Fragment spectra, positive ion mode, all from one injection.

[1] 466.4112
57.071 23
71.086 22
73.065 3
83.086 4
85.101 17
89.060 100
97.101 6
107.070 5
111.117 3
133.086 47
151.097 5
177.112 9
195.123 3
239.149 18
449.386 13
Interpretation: Tentatively CCCCCCCCCCCCCCCOCCOCCOCCOCCOCCO or a related isomer (C25H52O6, [M+NH4]+). Class: Organooxygen compounds. It comes off at 6.7 min.
Assigned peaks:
- 57.071 C4H9+
- 71.086 C5H11+
- 83.086 C6H11+
- 85.101 C6H13+
- 97.101 C7H13+
- 107.070 C4H11O3+
- 151.097 C6H15O4+
- 239.149 C10H23O6+
- 449.386 C25H53O6+ (loss of NH3)
Candidates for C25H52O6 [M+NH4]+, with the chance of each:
- CCCCCCCCCCCCCCCOCCOCCOCCOCCOCCO (0.55)
- not listed (0.45)

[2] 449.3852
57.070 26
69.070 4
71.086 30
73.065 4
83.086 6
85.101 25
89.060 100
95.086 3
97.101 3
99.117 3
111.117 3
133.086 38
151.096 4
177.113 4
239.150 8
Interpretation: Tentatively CCCCCCCCCCCCCCCOCCOCCOCCOCCOCCO or a related isomer (C25H52O6, [M+H]+). It comes off at 6.7 min.
Assigned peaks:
- 57.070 C4H9+
- 69.070 C5H9+
- 71.086 C5H11+
- 83.086 C6H11+
- 85.101 C6H13+
- 239.150 C10H23O6+
Candidates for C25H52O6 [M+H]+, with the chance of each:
- CCCCCCCCCCCCCCCOCCOCCOCCOCCOCCO (0.63)
- not listed (0.37)

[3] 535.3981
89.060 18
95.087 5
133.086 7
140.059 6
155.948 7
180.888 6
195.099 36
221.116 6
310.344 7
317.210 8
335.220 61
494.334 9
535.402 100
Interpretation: Low-mass fragments fit 133.086 C6H13O3+, 89.060 C4H9O2+. Tentative formulas, best first: C30H56NaO6+ (63% of fragment height). It comes off at 6.7 min.

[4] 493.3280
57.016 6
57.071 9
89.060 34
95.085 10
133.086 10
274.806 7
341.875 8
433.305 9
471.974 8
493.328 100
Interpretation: Tentative composition C30H46NaO4+. A better scan would help confirm this. It comes off at 6.7 min.
Assigned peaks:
- 57.071 C4H9+
- 95.085 C7H11+
- 493.328 C30H46NaO4+ (precursor)

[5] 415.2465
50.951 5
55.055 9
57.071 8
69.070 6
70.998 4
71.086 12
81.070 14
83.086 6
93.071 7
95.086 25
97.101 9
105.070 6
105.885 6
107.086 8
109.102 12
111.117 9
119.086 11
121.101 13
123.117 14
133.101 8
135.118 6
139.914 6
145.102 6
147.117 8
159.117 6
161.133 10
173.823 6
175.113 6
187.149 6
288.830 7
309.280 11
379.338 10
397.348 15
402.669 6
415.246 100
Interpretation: Tentative composition C23H36NaO5+. It comes off at 6.8 min.
Assigned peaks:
- 55.055 C4H7+
- 57.071 C4H9+
- 69.070 C5H9+
- 71.086 C5H11+
- 81.070 C6H9+
- 83.086 C6H11+
- 93.071 C7H9+
- 95.086 C7H11+
- 97.101 C7H13+
- 105.070 C8H9+
- 107.086 C8H11+
- 109.102 C8H13+
- 111.117 C8H15+
- 119.086 C9H11+
- 121.101 C9H13+
- 123.117 C9H15+
- 133.101 C10H13+
- 135.118 C10H15+
- 145.102 C11H13+
- 147.117 C11H15+
- 159.117 C12H15+
- 161.133 C12H17+
- 175.113 C12H15O+
- 415.246 C23H36NaO5+ (precursor)

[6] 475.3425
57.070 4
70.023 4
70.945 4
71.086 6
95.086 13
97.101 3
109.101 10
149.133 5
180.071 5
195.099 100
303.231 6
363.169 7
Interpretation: Tentative composition C29H47O5+. The call may need more than this one scan. Some main peaks are unassigned, so the spectrum may be mixed. It comes off at 6.8 min.

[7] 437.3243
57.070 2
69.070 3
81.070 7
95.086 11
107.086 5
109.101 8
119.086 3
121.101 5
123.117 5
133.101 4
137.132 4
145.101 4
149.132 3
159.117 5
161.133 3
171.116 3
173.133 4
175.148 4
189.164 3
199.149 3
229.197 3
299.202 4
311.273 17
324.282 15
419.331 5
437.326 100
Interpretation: Tentative composition C24H46NaO5+. This ion alone may not settle the call. It comes off at 6.8 min.
Assigned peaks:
- 57.070 C4H9+
- 69.070 C5H9+
- 81.070 C6H9+
- 95.086 C7H11+
- 107.086 C8H11+
- 109.101 C8H13+
- 119.086 C9H11+
- 121.101 C9H13+
- 123.117 C9H15+
- 133.101 C10H13+
- 137.132 C10H17+
- 145.101 C11H13+
- 149.132 C11H17+
- 159.117 C12H15+
- 161.133 C12H17+
- 171.116 C13H15+
- 173.133 C13H17+
- 175.148 C13H19+
- 189.164 C14H21+
- 199.149 C15H19+
- 311.273 C23H35+ (loss of CH11NaO5)
- 437.326 C24H46NaO5+ (precursor)

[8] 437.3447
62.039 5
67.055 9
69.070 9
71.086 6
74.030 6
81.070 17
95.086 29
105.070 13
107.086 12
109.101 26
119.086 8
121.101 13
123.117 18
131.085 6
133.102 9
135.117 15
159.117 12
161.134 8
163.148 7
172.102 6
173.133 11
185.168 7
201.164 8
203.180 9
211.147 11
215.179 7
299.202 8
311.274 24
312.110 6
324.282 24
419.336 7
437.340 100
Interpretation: Low-mass fragments fit 173.133 C13H17+, 159.117 C12H15+, 135.117 C10H15+, 133.102 C10H13+, 131.085 C10H11+, 123.117 C9H15+, 121.101 C9H13+, 119.086 C9H11+, 109.101 C8H13+, 107.086 C8H11+, 105.070 C8H9+, 95.086 C7H11+, 81.070 C6H9+, 71.086 C5H11+, 69.070 C5H9+, 67.055 C5H7+. It comes off at 6.8 min.

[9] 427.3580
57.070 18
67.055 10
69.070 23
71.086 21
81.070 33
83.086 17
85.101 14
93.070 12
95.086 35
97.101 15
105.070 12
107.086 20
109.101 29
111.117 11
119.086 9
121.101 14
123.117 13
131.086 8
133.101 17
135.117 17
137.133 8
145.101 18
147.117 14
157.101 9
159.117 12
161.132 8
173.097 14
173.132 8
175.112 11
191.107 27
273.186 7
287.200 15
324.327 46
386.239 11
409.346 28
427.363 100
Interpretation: Low-mass fragments fit 161.132 C12H17+, 159.117 C12H15+, 157.101 C12H13+, 147.117 C11H15+, 145.101 C11H13+, 137.133 C10H17+, 135.117 C10H15+, 133.101 C10H13+, 131.086 C10H11+, 123.117 C9H15+, 121.101 C9H13+, 119.086 C9H11+, 111.117 C8H15+, 109.101 C8H13+, 107.086 C8H11+, 105.070 C8H9+, 97.101 C7H13+, 95.086 C7H11+, 93.070 C7H9+, 85.101 C6H13+, 83.086 C6H11+, 81.070 C6H9+, 71.086 C5H11+, 69.070 C5H9+, 67.055 C5H7+, 57.070 C4H9+. It comes off at 6.9 min.

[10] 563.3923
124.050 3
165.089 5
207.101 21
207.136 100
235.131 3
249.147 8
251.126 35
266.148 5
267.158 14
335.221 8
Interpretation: Not annotated. It comes off at 6.9 min.

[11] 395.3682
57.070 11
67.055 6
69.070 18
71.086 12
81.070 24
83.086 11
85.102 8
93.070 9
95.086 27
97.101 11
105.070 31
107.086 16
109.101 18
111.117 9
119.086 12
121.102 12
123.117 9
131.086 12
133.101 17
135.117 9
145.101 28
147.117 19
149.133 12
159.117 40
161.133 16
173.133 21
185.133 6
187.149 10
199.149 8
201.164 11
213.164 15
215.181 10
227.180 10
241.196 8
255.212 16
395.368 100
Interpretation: C29H47+; most likely C29H50O2 as [M+H-2H2O]+. No structure assigned. Class: Steroids and steroid derivatives. It comes off at 6.9 min.
Assigned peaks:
- 57.070 C4H9+
- 67.055 C5H7+
- 69.070 C5H9+
- 71.086 C5H11+
- 81.070 C6H9+
- 83.086 C6H11+
- 85.102 C6H13+
- 93.070 C7H9+
- 95.086 C7H11+
- 97.101 C7H13+
- 105.070 C8H9+
- 107.086 C8H11+
- 109.101 C8H13+
- 111.117 C8H15+
- 119.086 C9H11+
- 121.102 C9H13+
- 123.117 C9H15+
- 131.086 C10H11+
- 133.101 C10H13+
- 135.117 C10H15+
- 145.101 C11H13+
- 147.117 C11H15+
- 149.133 C11H17+
- 159.117 C12H15+
- 161.133 C12H17+
- 173.133 C13H17+
- 185.133 C14H17+
- 187.149 C14H19+
- 199.149 C15H19+ (loss of C14H28)
- 201.164 C15H21+ (loss of C14H26)
- 213.164 C16H21+ (loss of C13H26)
- 215.181 C16H23+ (loss of C13H24)
- 227.180 C17H23+ (loss of C12H24)
- 241.196 C18H25+ (loss of C11H22)
- 255.212 C19H27+ (loss of C10H20)
- 395.368 C29H47+ (precursor)

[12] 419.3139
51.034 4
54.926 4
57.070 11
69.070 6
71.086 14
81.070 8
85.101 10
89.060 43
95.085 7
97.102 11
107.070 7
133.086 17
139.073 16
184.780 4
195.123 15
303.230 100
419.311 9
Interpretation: C24H44NaO4+; most likely C24H44O4 as [M+Na]+. No structure assigned. Class: Fatty Acyls. It comes off at 7.0 min.
Assigned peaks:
- 57.070 C4H9+
- 69.070 C5H9+
- 71.086 C5H11+
- 81.070 C6H9+
- 85.101 C6H13+
- 95.085 C7H11+
- 97.102 C7H13+
- 107.070 C4H11O3+
- 139.073 C6H12NaO2+
- 303.230 C18H32NaO2+ (loss of C6H12O2)
- 419.311 C24H44NaO4+ (precursor)
Candidates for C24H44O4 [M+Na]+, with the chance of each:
- 8-hexanoyloxyoctadec-9-enoic acid, CCCCCCCCC=CC(CCCCCCC(=O)O)OC(=O)CCCCC (0.30)
- 12-hexanoyloxyoctadec-9-enoic acid, CCCCCCC(CC=CCCCCCCCC(=O)O)OC(=O)CCCCC (0.10)
- 2-hexanoyloxyoctadec-9-enoic acid, CCCCCCCCC=CCCCCCCC(OC(=O)CCCCC)C(=O)O (0.04)
- not listed (0.56)

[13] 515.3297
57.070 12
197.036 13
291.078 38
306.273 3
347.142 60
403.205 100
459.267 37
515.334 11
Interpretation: C31H48O4P+; most likely C31H47O4P as [M+H]+. No structure assigned. It comes off at 7.1 min.
Assigned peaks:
- 57.070 C4H9+
- 197.036 C9H10O3P+
- 291.078 C15H16O4P+
- 347.142 C19H24O4P+ (loss of C12H24)
- 403.205 C23H32O4P+ (loss of C8H16)
- 459.267 C27H40O4P+ (loss of C4H8)
- 515.334 C31H48O4P+ (precursor)

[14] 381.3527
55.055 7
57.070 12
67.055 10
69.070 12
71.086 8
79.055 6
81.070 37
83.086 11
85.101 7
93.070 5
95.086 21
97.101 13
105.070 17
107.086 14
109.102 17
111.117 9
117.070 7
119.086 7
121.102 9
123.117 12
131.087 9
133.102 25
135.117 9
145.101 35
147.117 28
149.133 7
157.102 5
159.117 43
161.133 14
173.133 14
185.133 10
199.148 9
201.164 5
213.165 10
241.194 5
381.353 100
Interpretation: C28H45+; most likely C28H48O2 as [M+H-2H2O]+. No structure assigned. Class: Steroids and steroid derivatives. It comes off at 7.1 min.
Assigned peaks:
- 55.055 C4H7+
- 57.070 C4H9+
- 67.055 C5H7+
- 69.070 C5H9+
- 71.086 C5H11+
- 79.055 C6H7+
- 81.070 C6H9+
- 83.086 C6H11+
- 85.101 C6H13+
- 93.070 C7H9+
- 95.086 C7H11+
- 97.101 C7H13+
- 105.070 C8H9+
- 107.086 C8H11+
- 109.102 C8H13+
- 111.117 C8H15+
- 117.070 C9H9+
- 119.086 C9H11+
- 121.102 C9H13+
- 123.117 C9H15+
- 131.087 C10H11+
- 133.102 C10H13+
- 135.117 C10H15+
- 145.101 C11H13+
- 147.117 C11H15+
- 149.133 C11H17+
- 157.102 C12H13+
- 159.117 C12H15+
- 161.133 C12H17+
- 173.133 C13H17+
- 185.133 C14H17+ (loss of C14H28)
- 199.148 C15H19+ (loss of C13H26)
- 201.164 C15H21+ (loss of C13H24)
- 213.165 C16H21+ (loss of C12H24)
- 381.353 C28H45+ (precursor)

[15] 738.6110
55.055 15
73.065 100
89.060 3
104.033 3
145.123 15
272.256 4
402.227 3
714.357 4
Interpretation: Low-mass fragments fit 145.123 C8H17O2+, 73.065 C4H9O+, 55.055 C4H7+. It comes off at 7.2 min.

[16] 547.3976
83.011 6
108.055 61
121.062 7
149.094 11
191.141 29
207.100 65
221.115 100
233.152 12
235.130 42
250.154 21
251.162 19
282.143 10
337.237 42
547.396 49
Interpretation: Tentative composition C31H56NaO6+. This ion alone may not settle the call. It comes off at 7.2 min.
Assigned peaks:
- 83.011 C2H4NaO2+
- 121.062 C6H10NaO+
- 149.094 C8H14NaO+
- 191.141 C11H20NaO+
- 207.100 C10H16NaO3+
- 221.115 C11H18NaO3+
- 233.152 C13H22NaO2+
- 235.130 C12H20NaO3+
- 251.162 C13H24NaO3+
- 337.237 C18H34NaO4+
- 547.396 C31H56NaO6+ (precursor)

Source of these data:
Organism or sample type: Homo sapiens
MS platform: Q Exactive
Preparation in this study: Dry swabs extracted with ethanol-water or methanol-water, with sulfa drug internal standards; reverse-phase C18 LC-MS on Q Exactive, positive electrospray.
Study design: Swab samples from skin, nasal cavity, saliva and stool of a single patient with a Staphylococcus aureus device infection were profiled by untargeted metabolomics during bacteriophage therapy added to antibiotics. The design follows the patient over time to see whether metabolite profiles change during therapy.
This injection: clinical group: Staphylococcus aureus device infection; treatment: bacteriophage therapy with antibiotics; method: C18 reverse phase, positive ESI, Q Exactive; time: day 5; material: skin swab; extract: ethanol-water (1:1)
Dataset: Bacteriophage
Repository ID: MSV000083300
